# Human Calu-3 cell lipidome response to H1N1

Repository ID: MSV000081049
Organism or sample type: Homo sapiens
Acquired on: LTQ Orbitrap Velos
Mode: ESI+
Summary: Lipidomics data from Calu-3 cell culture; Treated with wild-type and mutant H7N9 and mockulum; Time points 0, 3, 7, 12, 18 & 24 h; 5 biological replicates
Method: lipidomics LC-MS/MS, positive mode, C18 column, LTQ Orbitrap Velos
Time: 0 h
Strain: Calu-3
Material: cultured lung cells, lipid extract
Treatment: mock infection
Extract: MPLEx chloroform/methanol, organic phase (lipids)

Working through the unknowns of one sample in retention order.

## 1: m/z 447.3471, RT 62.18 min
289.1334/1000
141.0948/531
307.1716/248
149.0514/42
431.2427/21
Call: Ion formula probably C28H47O4+. Much of the strong signal is not assigned to this ion.

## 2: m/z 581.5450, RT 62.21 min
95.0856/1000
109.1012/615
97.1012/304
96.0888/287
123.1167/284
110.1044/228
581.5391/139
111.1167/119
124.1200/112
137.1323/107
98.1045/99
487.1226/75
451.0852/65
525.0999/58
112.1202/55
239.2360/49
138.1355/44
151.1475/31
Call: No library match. No confident formula. Fragments with one fitting formula: 137.1323 C10H17+, 123.1167 C9H15+, 111.1167 C8H15+, 109.1012 C8H13+, 97.1012 C7H13+, 95.0856 C7H11+.

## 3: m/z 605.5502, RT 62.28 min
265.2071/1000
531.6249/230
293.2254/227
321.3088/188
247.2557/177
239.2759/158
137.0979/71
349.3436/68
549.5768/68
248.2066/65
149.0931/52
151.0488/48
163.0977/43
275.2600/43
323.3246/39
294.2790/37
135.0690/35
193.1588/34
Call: The ion is C39H73O4+. A better scan would help confirm this.

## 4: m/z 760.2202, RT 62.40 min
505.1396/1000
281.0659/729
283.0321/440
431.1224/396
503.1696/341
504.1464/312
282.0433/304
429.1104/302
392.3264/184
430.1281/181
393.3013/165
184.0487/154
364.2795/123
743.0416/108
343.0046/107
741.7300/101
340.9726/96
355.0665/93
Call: Likely siloxane background ion. A better scan would help confirm this.

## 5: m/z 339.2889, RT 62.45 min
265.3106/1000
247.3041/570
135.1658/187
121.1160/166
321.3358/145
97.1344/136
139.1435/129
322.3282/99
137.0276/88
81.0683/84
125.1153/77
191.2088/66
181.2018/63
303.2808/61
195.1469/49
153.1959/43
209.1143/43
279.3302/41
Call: The ion is C21H39O3+. A better scan would help confirm this. Much of the strong signal is not assigned to this ion.

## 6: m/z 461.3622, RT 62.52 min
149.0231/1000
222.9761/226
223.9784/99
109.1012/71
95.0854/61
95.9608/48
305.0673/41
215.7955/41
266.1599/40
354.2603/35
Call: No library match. Tentative formulas, best first: C29H49O4+ (46% of fragment height). Fragments with one fitting formula: 109.1012 C8H13+, 95.0854 C7H11+.

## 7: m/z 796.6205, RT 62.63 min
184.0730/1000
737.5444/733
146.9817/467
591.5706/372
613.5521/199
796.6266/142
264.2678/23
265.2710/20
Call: Ion formula probably C44H88NNaO7P+.
Peak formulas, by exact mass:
- 146.9817 C2H5NaO4P+
- 613.5521 C39H74NaO3+
- 737.5444 C41H79NaO7P+ loss of C3H9N
- 796.6266 precursor

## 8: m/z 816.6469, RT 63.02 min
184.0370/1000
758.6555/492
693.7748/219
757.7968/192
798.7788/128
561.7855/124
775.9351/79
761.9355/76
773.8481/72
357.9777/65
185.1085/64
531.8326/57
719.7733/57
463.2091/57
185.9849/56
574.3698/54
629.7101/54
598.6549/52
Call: Ion formula probably C46H91NO8P+.
Peak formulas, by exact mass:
- 184.0370 C4H11NO5P+

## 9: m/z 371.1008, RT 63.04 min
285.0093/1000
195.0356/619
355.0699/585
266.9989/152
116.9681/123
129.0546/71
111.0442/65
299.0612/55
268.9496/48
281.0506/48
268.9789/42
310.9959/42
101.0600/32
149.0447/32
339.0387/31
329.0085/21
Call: Likely siloxane background ion.

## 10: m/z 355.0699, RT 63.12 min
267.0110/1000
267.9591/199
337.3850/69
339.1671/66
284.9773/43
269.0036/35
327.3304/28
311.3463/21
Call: Likely siloxane background ion. A better scan would help confirm this.

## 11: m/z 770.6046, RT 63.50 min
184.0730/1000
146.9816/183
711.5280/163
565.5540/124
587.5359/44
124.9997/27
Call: Ion formula probably C42H86NNaO7P+.
Peak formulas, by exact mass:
- 146.9816 C2H5NaO4P+
- 565.5540 C37H73O3+
- 587.5359 C37H72NaO3+
- 711.5280 C39H77NaO7P+ loss of C3H9N

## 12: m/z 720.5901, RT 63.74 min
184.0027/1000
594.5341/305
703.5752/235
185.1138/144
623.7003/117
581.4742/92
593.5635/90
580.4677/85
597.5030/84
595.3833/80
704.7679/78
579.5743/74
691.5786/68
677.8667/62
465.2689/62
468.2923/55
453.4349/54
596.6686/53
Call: Ion formula probably C40H83NO7P+. A better scan would help confirm this.

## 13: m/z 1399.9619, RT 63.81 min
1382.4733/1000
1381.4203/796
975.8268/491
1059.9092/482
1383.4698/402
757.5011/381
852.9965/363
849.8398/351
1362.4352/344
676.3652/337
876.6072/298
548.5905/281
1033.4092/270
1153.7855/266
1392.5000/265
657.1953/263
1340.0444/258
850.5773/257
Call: Ion formula probably C77H141O17P2+. This ion alone may not settle the call. Much of the strong signal is not assigned to this ion.

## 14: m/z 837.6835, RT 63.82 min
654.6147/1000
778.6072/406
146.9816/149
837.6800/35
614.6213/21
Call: Likely the lipid SM 42:1;O2 (C47H95N2O6P, [M+Na]+).
Peak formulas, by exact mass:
- 146.9816 C2H5NaO4P+
- 654.6147 C42H81NNaO2+
- 778.6072 C44H86NNaO6P+ loss of C3H9N
- 837.6800 precursor

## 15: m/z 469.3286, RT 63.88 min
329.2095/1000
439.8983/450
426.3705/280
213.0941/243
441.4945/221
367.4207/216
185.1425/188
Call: C28H46NaO4+; most likely C28H46O4 as [M+Na]+. No structure assigned.
